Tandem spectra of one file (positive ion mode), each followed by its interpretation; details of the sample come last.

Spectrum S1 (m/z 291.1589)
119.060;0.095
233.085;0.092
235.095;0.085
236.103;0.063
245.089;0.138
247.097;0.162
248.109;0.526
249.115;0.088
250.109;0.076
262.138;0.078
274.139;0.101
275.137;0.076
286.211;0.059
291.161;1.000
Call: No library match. No confident formula. Observed at 285 s.

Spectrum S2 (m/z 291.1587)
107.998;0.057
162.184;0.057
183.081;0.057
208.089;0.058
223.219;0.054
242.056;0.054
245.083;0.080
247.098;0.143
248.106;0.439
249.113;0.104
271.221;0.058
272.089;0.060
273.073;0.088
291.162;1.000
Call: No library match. Formula candidates: C18H19N4+, score 0.22. Losses from the precursor: C3H6 to 249.113. Observed at 286 s.

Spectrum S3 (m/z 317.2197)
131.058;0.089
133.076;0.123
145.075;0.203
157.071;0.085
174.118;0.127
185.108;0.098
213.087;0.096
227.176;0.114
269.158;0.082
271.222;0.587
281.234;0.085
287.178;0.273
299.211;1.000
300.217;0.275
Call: Ion C19H29N2O2+, likely [M+H]+ of C19H28N2O2; structure open. This scan alone may not settle the call. Estimated probability 0.93. Observed at 275 s.
Assigned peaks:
- 299.211 C19H27N2O+ (H2O lost)
- 287.178 C17H23N2O2+ (C2H6 lost)
- 227.176 C12H23N2O2+ (C7H6 lost)
- 185.108 C12H13N2+
- 145.075 C9H9N2+
- 133.076 C8H9N2+
Ranked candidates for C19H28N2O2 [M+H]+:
- O=C(O)CCCCCCCCCCCc1nc2ccccc2[nH]1 (in silico), p=19%
- other, p=81%

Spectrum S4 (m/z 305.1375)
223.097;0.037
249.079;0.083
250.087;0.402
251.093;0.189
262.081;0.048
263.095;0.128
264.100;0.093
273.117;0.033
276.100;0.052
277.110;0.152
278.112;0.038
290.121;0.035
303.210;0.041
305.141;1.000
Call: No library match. Formula candidates: C18H17N4O+, score 0.28. Losses from the precursor: C2H4 to 277.110. Observed at 275 s.

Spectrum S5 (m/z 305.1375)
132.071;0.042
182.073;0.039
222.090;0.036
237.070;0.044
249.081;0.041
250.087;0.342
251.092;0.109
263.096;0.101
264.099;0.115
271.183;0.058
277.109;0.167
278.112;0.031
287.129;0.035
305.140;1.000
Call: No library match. Formula candidates: C17H21O5+, score 0.91. Top candidate: [M+H]+ of C17H20O5. Under C17H21O5+: main product ions: 287.129 C17H19O4+, 277.109 C15H17O5+. Losses from the precursor: H2O to 287.129, C2H4 to 277.109. Observed at 274 s.

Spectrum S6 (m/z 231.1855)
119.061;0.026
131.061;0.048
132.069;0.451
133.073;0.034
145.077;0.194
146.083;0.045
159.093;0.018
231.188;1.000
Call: Tentatively 2-octyl-1H-benzimidazole, CCCCCCCCc1nc2ccccc2[nH]1 (C15H22N2, [M+H]+). Estimated probability 0.68. Observed at 280 s.
Assigned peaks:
- 231.188 C15H23N2+ precursor
- 159.093 C10H11N2+ (C5H12 lost)
- 145.077 C9H9N2+ (C6H14 lost)
- 131.061 C8H7N2+
- 119.061 C7H7N2+
Ranked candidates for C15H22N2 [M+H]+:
- 2-octyl-1H-benzimidazole, CCCCCCCCc1nc2ccccc2[nH]1, p=68%
- other, p=32%

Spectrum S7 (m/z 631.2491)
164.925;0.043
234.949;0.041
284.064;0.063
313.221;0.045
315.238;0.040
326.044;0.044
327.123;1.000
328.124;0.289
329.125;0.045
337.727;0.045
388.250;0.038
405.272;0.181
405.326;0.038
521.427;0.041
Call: Best ion formula, uncertain: C34H40NaO10+. Estimated probability 0.54. Observed at 275 s.

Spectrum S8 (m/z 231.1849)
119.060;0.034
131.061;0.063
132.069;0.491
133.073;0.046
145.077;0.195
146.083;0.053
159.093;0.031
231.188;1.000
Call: Tentatively 2-octyl-1H-benzimidazole, CCCCCCCCc1nc2ccccc2[nH]1 (C15H22N2, [M+H]+). Estimated probability 0.68. Observed at 281 s.
Assigned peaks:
- 231.188 C15H23N2+ precursor
- 159.093 C10H11N2+ (C5H12 lost)
- 145.077 C9H9N2+ (C6H14 lost)
- 131.061 C8H7N2+
- 119.060 C7H7N2+
Ranked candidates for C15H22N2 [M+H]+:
- 2-octyl-1H-benzimidazole, CCCCCCCCc1nc2ccccc2[nH]1, p=68%
- other, p=32%

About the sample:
Acquired on: impact
Method: injection 20 uL
Material: sea surface water
Extract: carbon solid-phase filter
Title: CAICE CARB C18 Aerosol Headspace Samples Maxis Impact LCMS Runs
